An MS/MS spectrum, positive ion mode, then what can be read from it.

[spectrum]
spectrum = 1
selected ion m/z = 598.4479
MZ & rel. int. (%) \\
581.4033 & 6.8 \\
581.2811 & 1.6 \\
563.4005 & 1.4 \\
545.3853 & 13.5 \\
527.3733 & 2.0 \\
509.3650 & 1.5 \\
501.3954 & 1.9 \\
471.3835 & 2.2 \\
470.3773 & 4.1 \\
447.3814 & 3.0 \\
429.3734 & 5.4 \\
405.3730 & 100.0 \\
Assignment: Ranked ion formulas (unconfirmed): C37H60NO5+ (82% of fragment height). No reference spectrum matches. Eluted at 3.9 min.

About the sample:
Species: Rattus norvegicus
Treatment: ad libitum feeding
Genotype: high capacity runner
Method: reversed phase LC-QTOF
Material: plasma
Feeding state: Fast
Time: 52 weeks of diet
Study: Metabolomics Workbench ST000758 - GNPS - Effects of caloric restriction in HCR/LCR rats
